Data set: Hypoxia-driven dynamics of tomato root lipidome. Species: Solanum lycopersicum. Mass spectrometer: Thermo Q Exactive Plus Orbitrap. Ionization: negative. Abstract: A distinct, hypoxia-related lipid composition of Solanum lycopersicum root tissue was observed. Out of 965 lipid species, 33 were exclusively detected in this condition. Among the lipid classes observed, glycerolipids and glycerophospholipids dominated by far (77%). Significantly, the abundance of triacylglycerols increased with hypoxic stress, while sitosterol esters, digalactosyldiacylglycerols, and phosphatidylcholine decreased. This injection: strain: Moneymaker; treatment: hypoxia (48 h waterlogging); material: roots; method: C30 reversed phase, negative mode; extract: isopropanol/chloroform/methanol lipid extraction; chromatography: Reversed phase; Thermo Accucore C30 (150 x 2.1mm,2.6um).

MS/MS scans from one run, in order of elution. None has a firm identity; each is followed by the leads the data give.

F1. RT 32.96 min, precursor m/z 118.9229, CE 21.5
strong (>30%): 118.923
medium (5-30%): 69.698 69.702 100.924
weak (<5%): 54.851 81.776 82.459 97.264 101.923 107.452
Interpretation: Reads as inorganic or metal-containing ion. A better scan would help confirm this.

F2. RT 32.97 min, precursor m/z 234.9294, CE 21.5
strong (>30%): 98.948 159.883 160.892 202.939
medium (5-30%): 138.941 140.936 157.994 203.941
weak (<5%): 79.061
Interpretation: Reads as inorganic or metal-containing ion.

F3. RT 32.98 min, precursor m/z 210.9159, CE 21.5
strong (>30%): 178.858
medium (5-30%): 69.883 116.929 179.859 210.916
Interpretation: Reads as inorganic or metal-containing ion. The spectrum may be mixed.

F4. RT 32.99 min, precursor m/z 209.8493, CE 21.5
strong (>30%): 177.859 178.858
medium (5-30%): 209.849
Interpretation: Reads as inorganic or metal-containing ion.

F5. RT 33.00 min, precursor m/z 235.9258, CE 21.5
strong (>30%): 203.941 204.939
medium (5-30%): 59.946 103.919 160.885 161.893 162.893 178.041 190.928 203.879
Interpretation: Reads as inorganic or metal-containing ion.

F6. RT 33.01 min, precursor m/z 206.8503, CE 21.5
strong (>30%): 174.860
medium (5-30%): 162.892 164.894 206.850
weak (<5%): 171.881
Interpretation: Reads as inorganic or metal-containing ion.

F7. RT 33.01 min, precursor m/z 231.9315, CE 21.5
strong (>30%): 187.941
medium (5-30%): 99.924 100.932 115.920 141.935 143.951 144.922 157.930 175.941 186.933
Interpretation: Reads as inorganic or metal-containing ion.

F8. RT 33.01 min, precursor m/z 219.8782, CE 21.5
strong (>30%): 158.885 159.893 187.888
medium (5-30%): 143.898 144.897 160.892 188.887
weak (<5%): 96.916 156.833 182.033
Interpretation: Reads as inorganic or metal-containing ion.

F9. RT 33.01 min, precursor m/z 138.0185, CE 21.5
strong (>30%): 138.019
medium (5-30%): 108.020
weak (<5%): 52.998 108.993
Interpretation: Reads as inorganic or metal-containing ion. A better scan would help confirm this.

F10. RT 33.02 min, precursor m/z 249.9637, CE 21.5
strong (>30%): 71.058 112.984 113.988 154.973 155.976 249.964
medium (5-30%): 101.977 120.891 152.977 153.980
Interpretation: Reads as inorganic or metal-containing ion.

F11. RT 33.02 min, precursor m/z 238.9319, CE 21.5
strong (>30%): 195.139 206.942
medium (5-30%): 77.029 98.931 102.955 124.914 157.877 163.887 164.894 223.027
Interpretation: Reads as inorganic or metal-containing ion.

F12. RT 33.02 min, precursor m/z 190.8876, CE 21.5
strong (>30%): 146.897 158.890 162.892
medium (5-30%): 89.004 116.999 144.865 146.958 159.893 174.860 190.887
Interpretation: Reads as inorganic or metal-containing ion.

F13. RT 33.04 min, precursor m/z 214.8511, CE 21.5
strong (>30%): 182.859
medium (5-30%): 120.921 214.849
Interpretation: Reads as inorganic or metal-containing ion. A better scan would help confirm this. The spectrum may be mixed.

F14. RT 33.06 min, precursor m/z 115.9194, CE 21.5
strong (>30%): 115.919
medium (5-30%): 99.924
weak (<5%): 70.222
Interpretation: Reads as inorganic or metal-containing ion. A better scan would help confirm this.

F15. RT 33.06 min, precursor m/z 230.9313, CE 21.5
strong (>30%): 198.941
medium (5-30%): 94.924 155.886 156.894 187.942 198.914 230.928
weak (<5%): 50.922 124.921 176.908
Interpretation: Reads as inorganic or metal-containing ion.

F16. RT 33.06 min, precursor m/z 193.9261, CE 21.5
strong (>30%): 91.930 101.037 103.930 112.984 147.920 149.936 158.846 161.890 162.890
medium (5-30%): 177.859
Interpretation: Reads as inorganic or metal-containing ion. The spectrum may be mixed.

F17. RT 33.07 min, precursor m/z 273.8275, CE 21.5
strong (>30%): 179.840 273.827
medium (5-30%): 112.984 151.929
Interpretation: Reads as inorganic or metal-containing ion. A better scan would help confirm this.

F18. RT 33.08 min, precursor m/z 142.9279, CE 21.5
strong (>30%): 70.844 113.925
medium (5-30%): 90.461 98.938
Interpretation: Reads as inorganic or metal-containing ion. A better scan would help confirm this.

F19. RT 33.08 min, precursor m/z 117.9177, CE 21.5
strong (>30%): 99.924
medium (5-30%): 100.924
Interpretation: Reads as inorganic or metal-containing ion. A better scan would help confirm this. The spectrum may be mixed.

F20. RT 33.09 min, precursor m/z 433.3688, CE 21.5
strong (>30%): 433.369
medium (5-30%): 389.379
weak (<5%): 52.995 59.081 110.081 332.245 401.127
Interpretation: Composition C28H49O3-; not identified further.

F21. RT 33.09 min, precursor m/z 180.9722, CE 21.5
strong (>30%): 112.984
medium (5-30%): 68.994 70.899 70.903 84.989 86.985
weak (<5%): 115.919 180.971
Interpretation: Reads as inorganic or metal-containing ion.

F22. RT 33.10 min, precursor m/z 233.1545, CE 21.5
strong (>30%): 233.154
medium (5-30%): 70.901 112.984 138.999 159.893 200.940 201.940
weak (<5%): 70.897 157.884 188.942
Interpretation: Tentative composition C15H21O2-. This ion alone may not settle the call.

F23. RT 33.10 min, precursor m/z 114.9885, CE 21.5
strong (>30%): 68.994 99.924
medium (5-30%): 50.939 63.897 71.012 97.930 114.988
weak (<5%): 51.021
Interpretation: Reads as inorganic or metal-containing ion. A better scan would help confirm this. The spectrum may be mixed.

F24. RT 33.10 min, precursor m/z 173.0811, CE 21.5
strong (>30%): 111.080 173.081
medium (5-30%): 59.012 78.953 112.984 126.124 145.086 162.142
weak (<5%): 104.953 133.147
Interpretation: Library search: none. No confident formula. Losses from the precursor: CO to 145.086.

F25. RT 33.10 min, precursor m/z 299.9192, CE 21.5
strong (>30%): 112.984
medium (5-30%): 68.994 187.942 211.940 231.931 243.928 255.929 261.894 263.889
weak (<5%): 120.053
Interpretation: Reads as inorganic or metal-containing ion. The spectrum may be mixed.

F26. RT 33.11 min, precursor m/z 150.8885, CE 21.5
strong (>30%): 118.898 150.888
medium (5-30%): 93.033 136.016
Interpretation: Reads as inorganic or metal-containing ion. A better scan would help confirm this.

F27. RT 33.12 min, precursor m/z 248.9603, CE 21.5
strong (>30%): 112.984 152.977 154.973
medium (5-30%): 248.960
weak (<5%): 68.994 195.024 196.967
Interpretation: Reads as inorganic or metal-containing ion.

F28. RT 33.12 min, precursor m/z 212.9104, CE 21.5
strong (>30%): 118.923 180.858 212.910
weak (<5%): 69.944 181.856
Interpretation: Reads as inorganic or metal-containing ion.

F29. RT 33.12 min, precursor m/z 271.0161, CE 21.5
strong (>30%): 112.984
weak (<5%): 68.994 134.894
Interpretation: Reads as inorganic or metal-containing ion.

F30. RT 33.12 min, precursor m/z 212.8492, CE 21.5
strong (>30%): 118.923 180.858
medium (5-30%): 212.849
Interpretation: Reads as inorganic or metal-containing ion. The spectrum may be mixed.

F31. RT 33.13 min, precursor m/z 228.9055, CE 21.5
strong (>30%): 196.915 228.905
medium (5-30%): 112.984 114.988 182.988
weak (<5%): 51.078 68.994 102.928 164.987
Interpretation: Reads as inorganic or metal-containing ion.

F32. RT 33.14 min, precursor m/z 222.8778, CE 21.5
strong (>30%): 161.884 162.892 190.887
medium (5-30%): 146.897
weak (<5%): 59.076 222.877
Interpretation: Reads as inorganic or metal-containing ion.

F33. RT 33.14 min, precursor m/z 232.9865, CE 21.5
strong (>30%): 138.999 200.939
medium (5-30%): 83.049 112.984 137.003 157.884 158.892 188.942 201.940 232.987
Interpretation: Reads as inorganic or metal-containing ion. The spectrum may be mixed.

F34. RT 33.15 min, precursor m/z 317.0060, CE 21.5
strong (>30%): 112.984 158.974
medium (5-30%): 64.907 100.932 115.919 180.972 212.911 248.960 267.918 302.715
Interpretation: Reads as inorganic or metal-containing ion.
